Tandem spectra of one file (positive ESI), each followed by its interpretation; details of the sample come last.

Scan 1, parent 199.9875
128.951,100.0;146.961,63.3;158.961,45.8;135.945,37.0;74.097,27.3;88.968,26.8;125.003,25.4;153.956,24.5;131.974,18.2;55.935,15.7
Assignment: Likely inorganic or metal-containing ion. (p = 0.80). RT = 160 s

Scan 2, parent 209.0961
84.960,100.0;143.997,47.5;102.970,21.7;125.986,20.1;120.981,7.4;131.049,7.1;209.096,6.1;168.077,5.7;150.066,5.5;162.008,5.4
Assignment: Probably not a sample metabolite as such: calcium adduct ion, CaC9H17N2O+. (p = 0.62). RT = 154 s

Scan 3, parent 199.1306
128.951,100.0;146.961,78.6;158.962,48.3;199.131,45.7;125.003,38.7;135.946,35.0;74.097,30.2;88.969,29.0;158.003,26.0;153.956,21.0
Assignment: Low-mass fragments fit 74.097 C4H12N+. RT = 148 s

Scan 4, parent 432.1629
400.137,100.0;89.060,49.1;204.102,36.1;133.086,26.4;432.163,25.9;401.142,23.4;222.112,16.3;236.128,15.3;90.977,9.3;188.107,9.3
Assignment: C20H27NNaO8+; most likely C20H27NO8 as [M+Na]+. No structure assigned. This ion alone may not settle the call. (p = 0.79). RT = 160 s.
Peaks: m/z 432.163 C20H27NNaO8+ precursor | m/z 400.137 C19H23NNaO7+ (CH4O lost) | m/z 204.102 C12H14NO2+ | m/z 188.107 C12H14NO+ | m/z 133.086 C6H13O3+ | m/z 89.060 C4H9O2+

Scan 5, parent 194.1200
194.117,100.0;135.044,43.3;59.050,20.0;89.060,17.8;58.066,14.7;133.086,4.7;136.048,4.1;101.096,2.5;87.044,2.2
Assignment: C11H16NO2+; most likely C11H15NO2 as [M+H]+. No structure assigned. (p = 0.80). RT = 147 s.
Peaks: m/z 194.117 C11H16NO2+ precursor | m/z 135.044 C8H7O2+ (C3H9N lost) | m/z 101.096 C6H13O+ (C5H3NO lost) | m/z 87.044 C4H7O2+ | m/z 59.050 C3H7O+ | m/z 58.066 C3H8N+
Candidates for C11H15NO2 [M+H]+, with the chance of each: 20% Butyl 4-aminobenzoate, CCCCOC(=O)c1ccc(N)cc1 | 4% pentyl pyridine-4-carboxylate, CCCCCOC(=O)c1ccncc1 | 76% something else

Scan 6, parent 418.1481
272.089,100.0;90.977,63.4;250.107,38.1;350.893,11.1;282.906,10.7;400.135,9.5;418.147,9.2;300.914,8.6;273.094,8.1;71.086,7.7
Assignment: Best ion formula, uncertain: C19H25NNaO8+. This ion alone may not settle the call. (p = 0.75). RT = 146 s.
Peaks: m/z 418.147 C19H25NNaO8+ precursor | m/z 400.135 C19H23NNaO7+ (H2O lost) | m/z 272.089 C13H15NNaO4+ | m/z 71.086 C5H11+

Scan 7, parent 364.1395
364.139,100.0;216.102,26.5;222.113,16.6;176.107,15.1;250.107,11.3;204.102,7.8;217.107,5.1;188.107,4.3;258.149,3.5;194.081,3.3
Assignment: Composition C18H22NO7+; not identified further. A better scan would help confirm this. (p = 0.93). RT = 150 s.
Peaks: m/z 364.139 C18H22NO7+ precursor | m/z 258.149 C16H20NO2+ | m/z 250.107 C13H16NO4+ | m/z 222.113 C12H16NO3+ | m/z 216.102 C13H14NO2+ | m/z 204.102 C12H14NO2+ | m/z 194.081 C10H12NO3+ | m/z 188.107 C12H14NO+ | m/z 176.107 C11H14NO+

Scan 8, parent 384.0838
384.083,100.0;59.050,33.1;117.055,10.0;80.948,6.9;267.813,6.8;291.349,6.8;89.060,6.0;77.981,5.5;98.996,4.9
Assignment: C18H19KNO6+; most likely C18H19NO6 as [M+K]+. No structure assigned. This ion alone may not settle the call. (p = 0.84). RT = 153 s.
Peaks: m/z 384.083 C18H19KNO6+ precursor | m/z 117.055 C5H9O3+ | m/z 89.060 C4H9O2+ | m/z 59.050 C3H7O+

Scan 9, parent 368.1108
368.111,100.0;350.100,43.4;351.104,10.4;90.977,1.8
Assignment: Best ion formula, uncertain: C18H19NNaO6+. (p = 0.51). RT = 152 s.
Peaks: m/z 368.111 C18H19NNaO6+ precursor | m/z 350.100 C18H17NNaO5+ (H2O lost)

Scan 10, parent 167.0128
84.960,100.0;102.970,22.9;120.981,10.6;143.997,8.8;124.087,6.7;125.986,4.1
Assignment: Likely inorganic or metal-containing ion. (p = 0.80). RT = 153 s

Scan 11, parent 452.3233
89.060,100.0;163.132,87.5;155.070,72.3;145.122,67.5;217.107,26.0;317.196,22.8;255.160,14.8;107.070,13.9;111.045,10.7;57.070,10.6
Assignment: Tentatively Bis[2-(2-butoxyethoxy)ethyl] hexandioate, CCCCOCCOCCOC(=O)CCCCC(=O)OCCOCCOCCCC (C22H42O8, [M+NH4]+). (p = 0.70). RT = 147 s.
Peaks: m/z 217.107 C10H17O5+ | m/z 163.132 C8H19O3+ | m/z 155.070 C8H11O3+ | m/z 145.122 C8H17O2+ | m/z 111.045 C6H7O2+ | m/z 107.070 C4H11O3+ | m/z 89.060 C4H9O2+ | m/z 57.070 C4H9+
Candidates for C22H42O8 [M+NH4]+, with the chance of each: 70% Bis[2-(2-butoxyethoxy)ethyl] hexandioate, CCCCOCCOCCOC(=O)CCCCC(=O)OCCOCCOCCCC | 3% bis[2-(2-butoxyethoxy)ethyl] 2-propylpropanedioate, CCCCOCCOCCOC(=O)C(CCC)C(=O)OCCOCCOCCCC | 27% something else

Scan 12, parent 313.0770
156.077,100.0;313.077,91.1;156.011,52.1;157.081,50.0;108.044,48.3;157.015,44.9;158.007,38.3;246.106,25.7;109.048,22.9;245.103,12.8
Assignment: No confident match or formula. RT = 158 s

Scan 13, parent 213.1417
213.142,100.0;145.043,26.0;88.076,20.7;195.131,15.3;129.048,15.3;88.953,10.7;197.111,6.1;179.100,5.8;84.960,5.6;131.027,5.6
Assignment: Neutral losses: H2O to 195.131. RT = 150 s

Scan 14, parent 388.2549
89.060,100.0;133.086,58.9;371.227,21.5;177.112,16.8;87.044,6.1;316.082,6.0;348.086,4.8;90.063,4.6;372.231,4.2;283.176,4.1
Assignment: [M+NH4]+ of C16H34O9, probably Octaethylene glycol, OCCOCCOCCOCCOCCOCCOCCOCCO. Class: Organooxygen compounds. (p = 0.89). RT = 153 s.
Peaks: m/z 371.227 C16H35O9+ (NH3 lost) | m/z 283.176 C12H27O7+ | m/z 177.112 C8H17O4+ | m/z 133.086 C6H13O3+ | m/z 89.060 C4H9O2+ | m/z 87.044 C4H7O2+
Candidates for C16H34O9 [M+NH4]+, with the chance of each: 89% Octaethylene glycol, OCCOCCOCCOCCOCCOCCOCCOCCO | 11% something else

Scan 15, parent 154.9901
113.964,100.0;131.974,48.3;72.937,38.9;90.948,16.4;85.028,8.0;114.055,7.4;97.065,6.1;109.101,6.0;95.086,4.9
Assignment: Likely inorganic or metal-containing ion. (p = 0.80). RT = 162 s

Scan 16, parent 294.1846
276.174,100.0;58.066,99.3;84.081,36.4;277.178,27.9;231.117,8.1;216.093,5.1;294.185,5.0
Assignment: Tentatively E-10-Hydroxyamitriptyline, CN(C)CCC=C1c2ccccc2CC(O)c2ccccc21 (C20H23NO, [M+H]+). Class: Dibenzocycloheptenes. (p = 0.70). RT = 163 s.
Peaks: m/z 294.185 C20H24NO+ precursor | m/z 276.174 C20H22N+ (H2O lost) | m/z 231.117 C18H15+ (C2H9NO lost) | m/z 84.081 C5H10N+ | m/z 58.066 C3H8N+
Candidates for C20H23NO [M+H]+, with the chance of each: 70% E-10-Hydroxyamitriptyline, CN(C)CCC=C1c2ccccc2CC(O)c2ccccc21 | 7% CN(C)CCCC1(O)c2ccccc2C=Cc2ccccc21 | 23% something else

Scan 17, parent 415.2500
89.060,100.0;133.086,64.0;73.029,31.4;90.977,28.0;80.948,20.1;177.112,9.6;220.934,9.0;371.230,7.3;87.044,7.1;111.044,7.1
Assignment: Best ion formula, uncertain: C18H39O10+. A better scan would help confirm this. (p = 0.50). RT = 162 s.
Peaks: m/z 371.230 C16H35O9+ (C2H4O lost) | m/z 177.112 C8H17O4+ | m/z 133.086 C6H13O3+ | m/z 111.044 C6H7O2+ | m/z 89.060 C4H9O2+ | m/z 87.044 C4H7O2+ | m/z 73.029 C3H5O2+
Candidates for C18H38O10 [M+H]+, with the chance of each: 43% Nonaethylene glycol, OCCOCCOCCOCCOCCOCCOCCOCCOCCO | 57% something else

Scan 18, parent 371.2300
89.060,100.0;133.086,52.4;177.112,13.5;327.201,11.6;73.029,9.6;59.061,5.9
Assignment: Tentatively Octaethylene glycol, OCCOCCOCCOCCOCCOCCOCCOCCO (C16H34O9, [M+H]+). (p = 0.65). RT = 155 s.
Peaks: m/z 327.201 C14H31O8+ (C2H4O lost) | m/z 177.112 C8H17O4+ | m/z 133.086 C6H13O3+ | m/z 89.060 C4H9O2+ | m/z 73.029 C3H5O2+
Candidates for C16H34O9 [M+H]+, with the chance of each: 65% Octaethylene glycol, OCCOCCOCCOCCOCCOCCOCCOCCO | 35% something else

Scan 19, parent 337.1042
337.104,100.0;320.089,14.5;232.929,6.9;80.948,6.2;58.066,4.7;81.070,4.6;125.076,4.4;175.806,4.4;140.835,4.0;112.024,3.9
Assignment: Best ion formula, uncertain: C18H18NaO5+. A better scan would help confirm this. RT = 161 s

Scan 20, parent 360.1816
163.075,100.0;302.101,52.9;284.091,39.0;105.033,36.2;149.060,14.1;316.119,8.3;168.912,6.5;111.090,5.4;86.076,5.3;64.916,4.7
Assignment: Best ion formula, uncertain: C20H26NO5+. (p = 0.88). RT = 161 s.
Peaks: m/z 316.119 C17H18NO5+ (C3H8 lost) | m/z 302.101 C16H16NO5+ (C4H10 lost) | m/z 163.075 C10H11O2+ | m/z 149.060 C9H9O2+ | m/z 105.033 C7H5O+
Candidates for C20H22O5 [M+NH4]+, with the chance of each: 20% Di(propylene glycol) dibenzoate, CC(COCC(C)OC(=O)c1ccccc1)OC(=O)c1ccccc1 | 80% something else

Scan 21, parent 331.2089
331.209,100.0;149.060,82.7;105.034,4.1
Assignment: Composition C15H32NaO6+; not identified further. This ion alone may not settle the call. RT = 146 s

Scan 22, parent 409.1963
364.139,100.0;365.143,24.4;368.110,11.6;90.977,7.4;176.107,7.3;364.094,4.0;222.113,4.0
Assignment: Neutral losses: C2H7N to 364.139. RT = 150 s

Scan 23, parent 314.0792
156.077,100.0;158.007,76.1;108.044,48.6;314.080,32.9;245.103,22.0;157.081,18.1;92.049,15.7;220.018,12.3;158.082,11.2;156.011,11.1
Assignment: Low-mass fragments fit 92.049 C6H6N+. RT = 156 s

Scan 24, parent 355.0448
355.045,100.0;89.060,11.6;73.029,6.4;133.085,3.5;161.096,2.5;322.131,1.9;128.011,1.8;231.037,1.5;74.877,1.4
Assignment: Low-mass fragments fit 89.060 C4H9O2+, 73.029 C3H5O2+. Ranked ion formulas (unconfirmed): C10H17N2O8P2+, score 0.14. RT = 158 s

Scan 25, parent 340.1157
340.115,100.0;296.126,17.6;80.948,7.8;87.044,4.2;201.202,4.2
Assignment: C17H19NNaO5+; most likely C17H19NO5 as [M+Na]+. No structure assigned. This ion alone may not settle the call. (p = 0.82). RT = 162 s.
Peaks: m/z 340.115 C17H19NNaO5+ precursor | m/z 296.126 C16H19NNaO3+ (CO2 lost) | m/z 87.044 C4H7O2+

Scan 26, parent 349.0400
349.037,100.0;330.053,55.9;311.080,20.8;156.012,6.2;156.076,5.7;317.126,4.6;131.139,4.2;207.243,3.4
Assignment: Best ion formula, uncertain: C12H14KN4O4S+. A better scan would help confirm this. RT = 157 s

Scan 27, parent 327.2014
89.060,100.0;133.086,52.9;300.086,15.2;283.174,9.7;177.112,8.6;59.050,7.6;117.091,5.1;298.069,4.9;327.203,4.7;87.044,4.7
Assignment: [M+H]+ of C14H30O8, probably heptaethylene glycol, OCCOCCOCCOCCOCCOCCOCCO. Class: Organooxygen compounds. (p = 0.78). RT = 154 s.
Peaks: m/z 327.203 C14H31O8+ precursor | m/z 283.174 C12H27O7+ (C2H4O lost) | m/z 177.112 C8H17O4+ | m/z 133.086 C6H13O3+ | m/z 117.091 C6H13O2+ | m/z 89.060 C4H9O2+ | m/z 87.044 C4H7O2+ | m/z 59.050 C3H7O+
Candidates for C14H30O8 [M+H]+, with the chance of each: 78% heptaethylene glycol, OCCOCCOCCOCCOCCOCCOCCO | 22% something else

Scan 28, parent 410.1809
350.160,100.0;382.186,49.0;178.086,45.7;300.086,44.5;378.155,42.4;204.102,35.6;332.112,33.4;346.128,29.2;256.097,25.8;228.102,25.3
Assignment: C20H28NO8+; most likely C20H27NO8 as [M+H]+. No structure assigned. (p = 0.85). RT = 160 s.
Peaks: m/z 382.186 C19H28NO7+ (CO lost) | m/z 378.155 C19H24NO7+ (CH4O lost) | m/z 350.160 C18H24NO6+ (C2H4O2 lost) | m/z 346.128 C18H20NO6+ (C2H8O2 lost) | m/z 332.112 C17H18NO6+ (C3H10O2 lost) | m/z 228.102 C14H14NO2+ | m/z 204.102 C12H14NO2+ | m/z 178.086 C10H12NO2+

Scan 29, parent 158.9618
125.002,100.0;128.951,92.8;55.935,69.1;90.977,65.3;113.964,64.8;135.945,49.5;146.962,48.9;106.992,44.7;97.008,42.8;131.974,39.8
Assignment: Likely inorganic or metal-containing ion. (p = 0.80). RT = 162 s

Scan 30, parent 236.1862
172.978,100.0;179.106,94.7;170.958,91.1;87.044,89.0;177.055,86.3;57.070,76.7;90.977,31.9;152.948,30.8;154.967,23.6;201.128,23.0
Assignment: Low-mass fragments fit 57.070 C4H9+. RT = 148 s

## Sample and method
Species: Homo sapiens
Mass spectrometer: Q Exactive
Method: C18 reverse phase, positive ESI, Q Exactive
Run type: standard
Extract: ethanol-water (9:1)
